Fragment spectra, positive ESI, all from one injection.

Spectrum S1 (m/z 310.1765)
70.067 | 0.20
86.098 | 0.03
98.062 | 0.12
116.070 | 0.28 [C5H10NO2+]
126.055 | 0.07 [C6H8NO2+]
132.103 | 0.02
136.075 | 0.11 [C8H10NO+]
160.075 | 0.20 [C10H10NO+]
165.054 | 0.04 [C9H9O3+]
167.117 | 0.04
177.103 | 0.04
182.082 | 0.03
195.116 | 0.04
213.123 | 1.00 [C10H17N2O3+]
214.127 | 0.10
310.176 | 0.06 [C15H24N3O4+ precursor]
Assignment: [M+H]+ of C15H23N3O4; probably Pro-Pro-Pro, O=C(O)C1CCCN1C(=O)C1CCCN1C(=O)C1CCCN1 or a near isomer. Class: Polypeptides. (p = 0.75). Elutes at 0.4 min.
Possible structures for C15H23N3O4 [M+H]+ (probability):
  Pro-Pro-Pro, O=C(O)C1CCCN1C(=O)C1CCCN1C(=O)C1CCCN1 (75%)
  something else (25%)

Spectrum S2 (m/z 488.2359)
84.081 | 0.09 [C5H10N+]
88.040 | 0.03
116.071 | 0.03
129.102 | 1.00 [C6H13N2O+]
130.049 | 0.03
130.105 | 0.08
184.109 | 0.04
198.124 | 0.03
208.107 | 0.02
209.091 | 0.09 [C10H13N2O3+]
226.119 | 0.42 [C10H16N3O3+]
227.066 | 0.05 [C9H11N2O5+]
227.123 | 0.06
244.129 | 0.27 [C10H18N3O4+]
244.163 | 0.05
245.133 | 0.04
295.140 | 0.03
337.151 | 0.03
355.164 | 0.04
373.173 | 0.05 [C15H25N4O7+]
391.181 | 0.06 [C15H27N4O8+]
488.237 | 0.20 [C20H34N5O9+ precursor]
Assignment: [M+H]+ of C20H33N5O9; a weak lead is Ac-SDKP, CC(=O)NC(CO)C(=O)NC(CC(=O)O)C(=O)NC(CCCCN)C(=O)N1CCCC1C(=O)O or something close to it. Class: Polypeptides. (p = 0.64). Elutes at 0.4 min.
Possible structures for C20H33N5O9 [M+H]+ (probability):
  Ac-SDKP, CC(=O)NC(CO)C(=O)NC(CC(=O)O)C(=O)NC(CCCCN)C(=O)N1CCCC1C(=O)O (64%)
  something else (36%)

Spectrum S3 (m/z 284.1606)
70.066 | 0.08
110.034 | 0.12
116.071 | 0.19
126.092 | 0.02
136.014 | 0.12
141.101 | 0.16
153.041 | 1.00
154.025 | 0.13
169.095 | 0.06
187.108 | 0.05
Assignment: Likely formula C13H21N3O4 ([M+H]+, ion C13H22N3O4+). Elutes at 0.4 min.

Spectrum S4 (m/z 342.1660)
70.067 | 0.30
84.045 | 0.06 [C4H6NO+]
102.054 | 0.03
110.073 | 0.02
116.071 | 0.56 [C5H10NO2+]
117.075 | 0.02
129.099 | 0.03
130.052 | 0.03
148.059 | 0.02
151.062 | 0.10 [C8H9NO2+•]
158.046 | 0.03
169.036 | 0.04
181.098 | 0.08 [C9H13N2O2+]
199.108 | 1.00 [C9H15N2O3+]
200.110 | 0.09
209.094 | 0.06
210.095 | 0.02
227.102 | 0.85 [C10H15N2O4+]
228.105 | 0.10
245.112 | 0.06 [C10H17N2O5+]
247.139 | 0.02
285.143 | 0.02
342.169 | 0.04 [C15H24N3O6+ precursor]
Assignment: [M+H]+ of C15H23N3O6; probably Pro-Glu-Pro, O=C(O)CCC(NC(=O)C1CCCN1)C(=O)N1CCCC1C(=O)O or a near isomer. (p = 0.71). Elutes at 0.5 min.
Possible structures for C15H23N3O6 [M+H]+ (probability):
  Pro-Glu-Pro, O=C(O)CCC(NC(=O)C1CCCN1)C(=O)N1CCCC1C(=O)O (71%)
  something else (29%)

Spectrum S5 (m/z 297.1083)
85.042 | 0.03
91.053 | 0.04
119.049 | 0.06 [C8H7O+]
123.044 | 0.10 [C7H7O2+]
124.050 | 0.02
126.028 | 0.02
135.029 | 0.09 [C4H7O5+]
136.075 | 0.34 [C8H10NO+]
137.080 | 0.02
141.039 | 0.05 [C3H9O6+]
146.060 | 0.05 [C9H8NO+]
147.045 | 0.06 [C9H7O2+]
149.044 | 0.04 [C5H9O5+]
152.010 | 0.03
152.056 | 1.00 [C4H10NO5+]
153.041 | 0.11 [C7H7NO3+•]
165.054 | 0.16 [C9H9O3+]
166.072 | 0.32
167.073 | 0.03
169.035 | 0.25
182.081 | 0.05 [C9H12NO3+]
198.053 | 0.02
216.063 | 0.04
Assignment: Ion formula probably C13H17N2O6+. (p = 0.58). Elutes at 0.5 min.
Possible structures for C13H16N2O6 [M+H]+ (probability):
  NC(CC(=O)NC(Cc1ccc(O)cc1)C(=O)O)C(=O)O (21%)
  Aspartyltyrosine, NC(CC(=O)O)C(=O)NC(Cc1ccc(O)cc1)C(=O)O (16%)
  something else (63%)

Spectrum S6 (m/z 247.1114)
70.065 | 0.05 [C4H8N+]
72.082 | 0.29
84.045 | 1.00 [C4H6NO+]
85.030 | 0.04
102.055 | 0.07 [C4H8NO2+]
110.094 | 0.05
114.052 | 0.06
118.085 | 0.17 [C5H12NO2+]
130.050 | 0.37 [C5H8NO3+]
132.066 | 0.15 [C5H10NO3+]
136.064 | 0.10
138.091 | 0.11 [C8H12NO+]
156.076 | 0.04
156.103 | 0.32 [C8H14NO2+]
175.089 | 0.07 [C7H15N2OS+]
183.109 | 0.04
184.097 | 0.71 [C9H14NO3+]
185.099 | 0.07
230.101 | 0.14
Assignment: Likely formula C10H18N2O3S ([M+H]+, ion C10H19N2O3S+). This scan alone may not settle the call. (p = 0.77). Elutes at 0.5 min.

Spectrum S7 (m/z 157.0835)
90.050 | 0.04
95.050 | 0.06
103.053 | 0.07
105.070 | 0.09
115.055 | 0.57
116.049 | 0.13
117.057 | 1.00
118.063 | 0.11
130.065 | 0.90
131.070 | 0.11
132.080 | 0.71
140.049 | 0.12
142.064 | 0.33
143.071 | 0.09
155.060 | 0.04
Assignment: No formula scored well. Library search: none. Elutes at 0.9 min.

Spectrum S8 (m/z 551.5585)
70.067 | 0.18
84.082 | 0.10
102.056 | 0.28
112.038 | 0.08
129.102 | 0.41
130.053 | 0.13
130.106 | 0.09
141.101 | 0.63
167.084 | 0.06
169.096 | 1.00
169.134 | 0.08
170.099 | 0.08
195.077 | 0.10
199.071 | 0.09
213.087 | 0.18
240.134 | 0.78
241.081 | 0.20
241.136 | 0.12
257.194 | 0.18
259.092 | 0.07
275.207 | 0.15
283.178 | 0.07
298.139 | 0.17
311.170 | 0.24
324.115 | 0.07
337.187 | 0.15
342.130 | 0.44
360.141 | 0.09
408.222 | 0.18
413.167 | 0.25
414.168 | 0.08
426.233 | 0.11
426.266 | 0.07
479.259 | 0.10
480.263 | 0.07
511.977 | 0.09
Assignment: By mass alone: 169.134 C9H17N2O+, 102.056 C4H8NO2+. No formula scored well. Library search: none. Elutes at 3.1 min.

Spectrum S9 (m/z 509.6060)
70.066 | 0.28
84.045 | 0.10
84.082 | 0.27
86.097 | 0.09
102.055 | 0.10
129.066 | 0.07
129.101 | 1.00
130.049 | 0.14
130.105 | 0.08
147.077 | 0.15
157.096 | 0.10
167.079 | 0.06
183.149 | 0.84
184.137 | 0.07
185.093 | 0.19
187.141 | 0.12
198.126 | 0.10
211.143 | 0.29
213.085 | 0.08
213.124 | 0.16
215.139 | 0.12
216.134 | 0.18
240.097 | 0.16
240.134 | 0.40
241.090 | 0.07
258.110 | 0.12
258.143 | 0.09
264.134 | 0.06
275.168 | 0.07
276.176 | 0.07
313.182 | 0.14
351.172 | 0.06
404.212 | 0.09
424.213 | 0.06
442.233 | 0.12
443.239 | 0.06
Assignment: By mass alone: 102.055 C4H8NO2+, 86.097 C5H12N+, 84.082 C5H10N+, 84.045 C4H6NO+, 70.066 C4H8N+. Commonly read as 84.082 (lysine or pipecolate immonium), 70.066 (proline immonium), though other structures fit. No formula scored well. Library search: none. Elutes at 3.1 min.

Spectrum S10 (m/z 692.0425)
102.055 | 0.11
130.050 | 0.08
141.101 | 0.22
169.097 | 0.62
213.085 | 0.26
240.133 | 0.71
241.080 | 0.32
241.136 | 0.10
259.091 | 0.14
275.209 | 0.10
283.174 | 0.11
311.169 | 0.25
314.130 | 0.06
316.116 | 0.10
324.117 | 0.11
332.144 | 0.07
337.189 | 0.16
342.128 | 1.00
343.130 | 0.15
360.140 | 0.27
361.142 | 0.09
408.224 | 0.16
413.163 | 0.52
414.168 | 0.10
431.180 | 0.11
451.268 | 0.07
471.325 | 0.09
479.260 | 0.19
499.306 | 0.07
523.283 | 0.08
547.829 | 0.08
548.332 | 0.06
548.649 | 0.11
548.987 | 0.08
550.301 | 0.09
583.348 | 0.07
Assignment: By mass alone: 130.050 C5H8NO3+, 102.055 C4H8NO2+. No formula scored well. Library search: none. Elutes at 3.2 min.

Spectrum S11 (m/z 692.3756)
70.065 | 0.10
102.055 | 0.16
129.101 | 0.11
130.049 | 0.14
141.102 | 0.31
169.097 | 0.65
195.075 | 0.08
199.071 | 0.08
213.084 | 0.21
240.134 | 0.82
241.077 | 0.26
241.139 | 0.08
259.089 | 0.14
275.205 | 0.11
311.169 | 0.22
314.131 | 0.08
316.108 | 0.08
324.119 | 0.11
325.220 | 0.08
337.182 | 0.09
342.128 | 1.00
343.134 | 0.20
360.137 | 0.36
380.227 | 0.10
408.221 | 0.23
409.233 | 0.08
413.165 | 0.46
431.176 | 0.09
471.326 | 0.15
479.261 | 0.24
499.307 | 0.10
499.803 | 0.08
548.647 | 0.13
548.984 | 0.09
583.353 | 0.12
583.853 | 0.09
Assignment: By mass alone: 130.049 C5H8NO3+, 102.055 C4H8NO2+, 70.065 C4H8N+. No formula scored well. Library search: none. Elutes at 3.2 min.

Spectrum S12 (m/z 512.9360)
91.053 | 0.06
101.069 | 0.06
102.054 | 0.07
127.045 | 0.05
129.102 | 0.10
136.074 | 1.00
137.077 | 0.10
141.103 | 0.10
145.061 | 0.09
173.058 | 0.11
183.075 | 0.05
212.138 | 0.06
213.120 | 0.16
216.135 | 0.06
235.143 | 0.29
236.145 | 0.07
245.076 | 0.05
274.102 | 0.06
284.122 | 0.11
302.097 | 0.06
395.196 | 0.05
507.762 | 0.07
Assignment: By mass alone: 145.061 C5H9N2O3+, 141.103 C7H13N2O+, 102.054 C4H8NO2+. No formula scored well. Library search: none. Elutes at 3.3 min.

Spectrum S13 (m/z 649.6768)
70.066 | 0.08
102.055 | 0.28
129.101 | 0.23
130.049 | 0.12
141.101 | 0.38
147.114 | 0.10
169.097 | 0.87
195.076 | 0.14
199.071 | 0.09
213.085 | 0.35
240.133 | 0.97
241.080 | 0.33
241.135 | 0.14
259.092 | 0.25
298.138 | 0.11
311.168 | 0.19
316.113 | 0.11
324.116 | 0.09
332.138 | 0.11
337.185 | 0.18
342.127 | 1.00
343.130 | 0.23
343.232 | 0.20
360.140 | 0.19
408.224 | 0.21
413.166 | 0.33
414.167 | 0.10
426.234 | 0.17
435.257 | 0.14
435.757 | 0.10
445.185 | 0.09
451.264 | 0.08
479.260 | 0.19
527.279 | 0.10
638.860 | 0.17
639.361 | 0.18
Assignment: By mass alone: 130.049 C5H8NO3+, 102.055 C4H8NO2+, 70.066 C4H8N+. No formula scored well. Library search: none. Elutes at 3.4 min.

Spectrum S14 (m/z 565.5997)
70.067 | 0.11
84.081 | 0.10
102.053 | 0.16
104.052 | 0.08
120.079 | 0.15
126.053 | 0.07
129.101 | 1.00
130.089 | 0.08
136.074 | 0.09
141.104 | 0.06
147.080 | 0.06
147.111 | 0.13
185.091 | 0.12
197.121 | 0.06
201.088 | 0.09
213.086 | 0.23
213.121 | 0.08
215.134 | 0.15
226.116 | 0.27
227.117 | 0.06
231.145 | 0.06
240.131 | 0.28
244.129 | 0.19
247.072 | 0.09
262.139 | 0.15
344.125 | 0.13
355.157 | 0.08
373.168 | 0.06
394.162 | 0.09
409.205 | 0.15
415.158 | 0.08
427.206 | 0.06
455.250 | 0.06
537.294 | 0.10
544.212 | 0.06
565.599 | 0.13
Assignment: By mass alone: 84.081 C5H10N+. No formula scored well. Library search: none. Elutes at 3.7 min.

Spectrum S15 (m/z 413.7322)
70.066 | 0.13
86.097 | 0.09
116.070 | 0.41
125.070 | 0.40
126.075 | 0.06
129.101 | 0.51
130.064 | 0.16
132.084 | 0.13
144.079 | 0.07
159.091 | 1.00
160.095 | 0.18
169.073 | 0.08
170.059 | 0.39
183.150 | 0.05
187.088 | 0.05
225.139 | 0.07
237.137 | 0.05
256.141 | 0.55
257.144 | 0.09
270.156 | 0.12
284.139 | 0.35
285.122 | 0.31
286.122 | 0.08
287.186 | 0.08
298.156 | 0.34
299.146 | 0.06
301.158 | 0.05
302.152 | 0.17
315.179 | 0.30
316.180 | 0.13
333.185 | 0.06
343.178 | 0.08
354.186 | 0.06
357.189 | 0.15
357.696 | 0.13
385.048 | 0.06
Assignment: By mass alone: 159.091 C10H11N2+, 116.070 C5H10NO2+, 86.097 C5H12N+, 70.066 C4H8N+. Commonly read as 159.091 (tryptophan immonium), though other structures fit. No formula scored well. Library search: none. Elutes at 4.4 min.

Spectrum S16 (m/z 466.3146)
107.085 | 0.04
133.101 | 0.04
145.100 | 0.06 [C11H13+]
147.116 | 0.06 [C11H15+]
157.101 | 0.04 [C12H13+]
158.081 | 0.17 [C7H12NO3+]
159.116 | 0.08 [C12H15+]
161.132 | 0.05 [C12H17+]
171.116 | 0.05 [C13H15+]
173.130 | 0.04
185.131 | 0.05 [C14H17+]
199.147 | 0.14 [C15H19+]
201.162 | 0.04
209.131 | 0.17 [C16H17+]
211.147 | 0.09 [C16H19+]
213.163 | 0.17 [C16H21+]
225.163 | 0.06 [C17H21+]
227.142 | 0.24 [C16H19O+]
227.178 | 0.11
228.145 | 0.05
229.157 | 0.06
237.163 | 0.04
241.158 | 0.04 [C17H21O+]
241.194 | 0.07 [C18H25+]
243.173 | 0.04 [C17H23O+]
293.226 | 0.05
295.206 | 0.04
295.241 | 0.07
319.241 | 0.32 [C24H31+]
320.244 | 0.10
337.251 | 0.72 [C24H33O+]
338.255 | 0.21
412.283 | 1.00 [C26H38NO3+]
413.286 | 0.33
414.289 | 0.05
430.294 | 0.08 [C26H40NO4+]
Assignment: Likely glycocholic acid, CC(CCC(=O)NCC(=O)O)C1CCC2C3C(O)CC4CC(O)CCC4(C)C3CC(O)C12C (C26H43NO6, [M+H]+). Class: Steroids and steroid derivatives. (p = 0.88). Elutes at 5.3 min.
Possible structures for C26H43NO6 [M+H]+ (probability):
  glycocholic acid, CC(CCC(=O)NCC(=O)O)C1CCC2C3C(O)CC4CC(O)CCC4(C)C3CC(O)C12C (88%)
  something else (12%)

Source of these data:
Source given for the study: food metagenome
MS platform: maXis
Sample: extract: ethanol-water (19:1); method: C18 reverse phase UHPLC, ESI positive, Bruker maXis impact HD; material: Spleen_beef; setting: solid material, frozen
Project: GFOP - Food - Beverage - Data set 1
Accession: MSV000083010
